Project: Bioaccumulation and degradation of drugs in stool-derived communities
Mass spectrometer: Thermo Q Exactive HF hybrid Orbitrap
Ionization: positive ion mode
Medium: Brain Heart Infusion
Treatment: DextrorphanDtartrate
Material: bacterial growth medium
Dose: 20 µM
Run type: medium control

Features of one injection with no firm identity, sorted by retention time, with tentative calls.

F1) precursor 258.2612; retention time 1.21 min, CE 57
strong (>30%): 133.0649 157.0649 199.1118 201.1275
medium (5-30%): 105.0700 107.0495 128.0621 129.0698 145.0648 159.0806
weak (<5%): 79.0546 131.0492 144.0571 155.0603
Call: No confident match or formula. The spectrum may be mixed.

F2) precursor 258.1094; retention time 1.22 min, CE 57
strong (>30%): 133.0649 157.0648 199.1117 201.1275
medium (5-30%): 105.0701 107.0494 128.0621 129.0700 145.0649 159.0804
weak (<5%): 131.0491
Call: Small ions: 159.0804 C11H11O+, 145.0649 C10H9O+, 129.0700 C10H9+, 107.0494 C7H7O+, 105.0701 C8H9+. The spectrum may be mixed.

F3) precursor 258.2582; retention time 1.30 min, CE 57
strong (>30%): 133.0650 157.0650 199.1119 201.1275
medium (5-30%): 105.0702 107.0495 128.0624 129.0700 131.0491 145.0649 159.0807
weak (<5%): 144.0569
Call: Unassigned. The spectrum may be mixed.

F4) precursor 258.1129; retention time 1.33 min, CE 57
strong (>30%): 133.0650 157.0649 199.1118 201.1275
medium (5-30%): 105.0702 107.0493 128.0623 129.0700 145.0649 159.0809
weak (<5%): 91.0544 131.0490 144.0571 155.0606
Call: Composition C15H16NO3+; not identified further. This scan alone may not settle the call. The spectrum may be mixed.
Peaks: 91.0544 = C7H7+; 105.0702 = C8H9+; 107.0493 = C7H7O+; 129.0700 = C10H9+; 131.0490 = C9H7O+; 133.0650 = C9H9O+; 145.0649 = C10H9O+; 157.0649 = C11H9O+; 159.0809 = C11H11O+ (C4H5NO2 lost); 199.1118 = C14H15O+ (CHNO2 lost)

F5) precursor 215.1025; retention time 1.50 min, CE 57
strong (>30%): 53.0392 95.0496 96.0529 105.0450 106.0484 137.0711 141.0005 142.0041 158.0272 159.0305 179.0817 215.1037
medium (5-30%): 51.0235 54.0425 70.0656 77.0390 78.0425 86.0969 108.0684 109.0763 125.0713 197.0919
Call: C9H15N2O4+; most likely C9H14N2O4 as [M+H]+. No structure assigned. Likely class: Diazines. The spectrum may be mixed.
Peaks: 51.0235 = C4H3+; 53.0392 = C4H5+; 70.0656 = C4H8N+; 77.0390 = C6H5+; 86.0969 = C5H12N+; 95.0496 = C6H7O+; 105.0450 = C6H5N2+; 108.0684 = C6H8N2+•; 109.0763 = C6H9N2+; 125.0713 = C6H9N2O+ (C3H6O3 lost); 137.0711 = C7H9N2O+ (C2H6O3 lost); 179.0817 = C9H11N2O2+ (2 H2O lost); 197.0919 = C9H13N2O3+ (H2O lost); 215.1037 = C9H15N2O4+ (precursor)
Ranked candidates for C9H14N2O4 [M+H]+: 1-(5-methylpyrazin-2-yl)butane-1,2,3,4-tetrol, Cc1cnc(C(O)C(O)C(O)CO)cn1 (0.13); 1-(6-methylpyrazin-2-yl)butane-1,2,3,4-tetrol, Cc1cncc(C(O)C(O)C(O)CO)n1 (0.10); none of these (0.77)
